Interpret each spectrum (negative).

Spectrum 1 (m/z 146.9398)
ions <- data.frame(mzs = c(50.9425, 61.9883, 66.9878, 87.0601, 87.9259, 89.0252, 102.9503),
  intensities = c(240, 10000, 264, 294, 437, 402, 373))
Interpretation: Likely inorganic or metal-containing ion. A better scan would help confirm this. (p = 0.78) The spectrum may be mixed. Observed at 22.8 min. Collision energy 53.

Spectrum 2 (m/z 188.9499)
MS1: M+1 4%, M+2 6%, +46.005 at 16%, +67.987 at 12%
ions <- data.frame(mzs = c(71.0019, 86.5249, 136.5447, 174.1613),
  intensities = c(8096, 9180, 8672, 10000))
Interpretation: Likely inorganic or metal-containing ion. A better scan would help confirm this. (p = 0.78). Observed at 22.8 min. Collision energy 53.

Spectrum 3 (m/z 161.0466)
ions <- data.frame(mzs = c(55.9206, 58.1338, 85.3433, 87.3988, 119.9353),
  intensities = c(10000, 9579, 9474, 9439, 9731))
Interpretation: Ion formula probably C7H5N4O-. A better scan would help confirm this. Some main peaks are unassigned, so the spectrum may be mixed. The spectrum may be mixed. Observed at 22.8 min. Collision energy 53.

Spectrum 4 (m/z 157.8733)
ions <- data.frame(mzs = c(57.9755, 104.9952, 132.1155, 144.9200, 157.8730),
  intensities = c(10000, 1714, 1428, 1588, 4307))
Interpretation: Likely inorganic or metal-containing ion. (p = 0.65). Observed at 22.8 min. Collision energy 53.

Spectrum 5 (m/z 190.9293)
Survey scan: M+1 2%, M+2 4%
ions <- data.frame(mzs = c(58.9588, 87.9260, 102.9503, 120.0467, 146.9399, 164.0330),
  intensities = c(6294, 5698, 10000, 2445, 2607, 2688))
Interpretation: Likely inorganic or metal-containing ion. (p = 0.80). Observed at 22.9 min. Collision energy 53.

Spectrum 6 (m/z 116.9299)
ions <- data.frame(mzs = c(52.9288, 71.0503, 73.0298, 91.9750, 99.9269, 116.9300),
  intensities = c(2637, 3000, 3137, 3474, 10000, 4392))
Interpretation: Likely inorganic or metal-containing ion. (p = 0.80) The spectrum may be mixed. Observed at 22.9 min. Collision energy 53.

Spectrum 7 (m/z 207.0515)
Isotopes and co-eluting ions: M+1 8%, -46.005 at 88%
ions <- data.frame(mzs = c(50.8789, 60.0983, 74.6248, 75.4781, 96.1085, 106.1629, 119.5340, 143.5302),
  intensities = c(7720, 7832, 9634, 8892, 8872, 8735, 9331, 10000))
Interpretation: Ion formula probably C8H7N4O3-. Another ion of the same compound would help confirm this. Some main peaks are unassigned, so the spectrum may be mixed. Observed at 22.9 min. Collision energy 53.

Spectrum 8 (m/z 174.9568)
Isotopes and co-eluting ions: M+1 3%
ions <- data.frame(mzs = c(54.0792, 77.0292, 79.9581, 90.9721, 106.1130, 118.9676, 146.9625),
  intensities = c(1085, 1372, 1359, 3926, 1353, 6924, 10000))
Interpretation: Probably not a sample metabolite as such: calcium adduct ion, CaC3H3O6-. (p = 0.89). Observed at 23.0 min. Collision energy 53.

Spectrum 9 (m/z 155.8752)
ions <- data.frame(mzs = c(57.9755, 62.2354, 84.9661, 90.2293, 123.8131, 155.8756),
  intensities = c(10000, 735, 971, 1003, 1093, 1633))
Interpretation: Likely inorganic or metal-containing ion. A better scan would help confirm this. (p = 0.78). Observed at 23.0 min. Collision energy 53.

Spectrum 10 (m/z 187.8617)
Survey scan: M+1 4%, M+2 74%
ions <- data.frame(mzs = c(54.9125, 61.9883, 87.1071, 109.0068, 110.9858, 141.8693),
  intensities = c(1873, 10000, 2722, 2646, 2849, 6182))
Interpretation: Likely inorganic or metal-containing ion. A better scan would help confirm this. (p = 0.78). Observed at 23.0 min. Collision energy 53.

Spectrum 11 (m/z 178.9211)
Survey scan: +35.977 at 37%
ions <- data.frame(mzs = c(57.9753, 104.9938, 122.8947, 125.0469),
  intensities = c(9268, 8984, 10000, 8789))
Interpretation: Likely inorganic or metal-containing ion. A better scan would help confirm this. (p = 0.78). Observed at 23.0 min. Collision energy 53.

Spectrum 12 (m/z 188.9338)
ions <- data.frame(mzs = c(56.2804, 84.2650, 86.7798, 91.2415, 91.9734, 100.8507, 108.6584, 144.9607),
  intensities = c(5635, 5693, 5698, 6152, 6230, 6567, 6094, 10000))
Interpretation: Likely inorganic or metal-containing ion. A better scan would help confirm this. (p = 0.78) The spectrum may be mixed. Observed at 23.1 min. Collision energy 53.

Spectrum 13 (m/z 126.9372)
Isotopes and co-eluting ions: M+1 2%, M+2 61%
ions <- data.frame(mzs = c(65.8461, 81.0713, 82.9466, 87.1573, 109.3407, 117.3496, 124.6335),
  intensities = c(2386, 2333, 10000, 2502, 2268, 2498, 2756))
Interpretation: Likely inorganic or metal-containing ion. A better scan would help confirm this. (p = 0.78). Observed at 23.1 min. Collision energy 53.

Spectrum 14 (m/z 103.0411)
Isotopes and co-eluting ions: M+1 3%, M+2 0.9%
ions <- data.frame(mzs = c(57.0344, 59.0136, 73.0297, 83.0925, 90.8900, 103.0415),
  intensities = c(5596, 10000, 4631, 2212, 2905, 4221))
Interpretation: Not annotated. Observed at 23.1 min. Collision energy 53.

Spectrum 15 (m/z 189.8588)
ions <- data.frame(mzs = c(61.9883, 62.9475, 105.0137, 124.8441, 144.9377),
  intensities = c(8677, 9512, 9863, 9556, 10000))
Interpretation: Likely inorganic or metal-containing ion. (p = 0.65). Observed at 23.1 min. Collision energy 53.

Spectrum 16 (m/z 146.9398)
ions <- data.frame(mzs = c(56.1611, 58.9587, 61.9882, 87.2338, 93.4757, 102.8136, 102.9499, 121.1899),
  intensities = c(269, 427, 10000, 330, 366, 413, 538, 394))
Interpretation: Likely inorganic or metal-containing ion. A better scan would help confirm this. (p = 0.78) The spectrum may be mixed. Observed at 23.2 min. Collision energy 53.

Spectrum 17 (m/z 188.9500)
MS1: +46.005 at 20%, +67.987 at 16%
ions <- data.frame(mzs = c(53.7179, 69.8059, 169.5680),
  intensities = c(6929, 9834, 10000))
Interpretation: Likely inorganic or metal-containing ion. A better scan would help confirm this. (p = 0.78). Observed at 23.2 min. Collision energy 53.

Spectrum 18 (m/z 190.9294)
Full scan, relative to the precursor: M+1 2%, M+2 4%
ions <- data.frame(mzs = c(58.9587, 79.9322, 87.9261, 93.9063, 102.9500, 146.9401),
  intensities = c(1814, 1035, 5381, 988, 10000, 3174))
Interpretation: Likely inorganic or metal-containing ion. (p = 0.80). Observed at 23.3 min. Collision energy 53.

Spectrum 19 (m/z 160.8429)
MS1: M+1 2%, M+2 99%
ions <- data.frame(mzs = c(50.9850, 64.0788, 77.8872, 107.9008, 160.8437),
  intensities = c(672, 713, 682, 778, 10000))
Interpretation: Likely inorganic or metal-containing ion. (p = 0.65). Observed at 23.3 min. Collision energy 53.

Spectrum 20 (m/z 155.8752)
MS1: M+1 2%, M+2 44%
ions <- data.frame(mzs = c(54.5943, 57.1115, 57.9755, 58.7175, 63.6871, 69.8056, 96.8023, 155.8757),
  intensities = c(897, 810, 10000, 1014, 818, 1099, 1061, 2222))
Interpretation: Likely inorganic or metal-containing ion. A better scan would help confirm this. (p = 0.78). Observed at 23.4 min. Collision energy 53.

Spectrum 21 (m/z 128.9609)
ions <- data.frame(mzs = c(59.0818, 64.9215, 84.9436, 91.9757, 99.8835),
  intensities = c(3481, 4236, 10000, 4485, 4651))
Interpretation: Likely inorganic or metal-containing ion. (p = 0.65) The spectrum may be mixed. Observed at 23.4 min. Collision energy 53.

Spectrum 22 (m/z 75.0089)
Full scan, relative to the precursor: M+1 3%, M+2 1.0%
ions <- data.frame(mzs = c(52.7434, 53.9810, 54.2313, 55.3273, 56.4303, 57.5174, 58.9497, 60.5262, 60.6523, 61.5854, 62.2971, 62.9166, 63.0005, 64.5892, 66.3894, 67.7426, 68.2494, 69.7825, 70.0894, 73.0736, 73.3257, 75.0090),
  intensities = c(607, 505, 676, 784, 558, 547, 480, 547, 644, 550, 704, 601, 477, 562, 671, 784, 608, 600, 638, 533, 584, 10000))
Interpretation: The ion is C2H3O3-. A better scan would help confirm this. Observed at 23.5 min. Collision energy 53.

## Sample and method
Source: Rattus norvegicus
Acquired on: Thermo Q Exactive Orbitrap
Preparation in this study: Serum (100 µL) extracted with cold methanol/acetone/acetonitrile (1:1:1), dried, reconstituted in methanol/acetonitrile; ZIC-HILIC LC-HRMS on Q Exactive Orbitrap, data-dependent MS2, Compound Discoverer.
Sample: dose: 15 mg/kg/day; treatment: fluoxetine; material: serum; health: control (group housed); time: 3 weeks treatment
Project: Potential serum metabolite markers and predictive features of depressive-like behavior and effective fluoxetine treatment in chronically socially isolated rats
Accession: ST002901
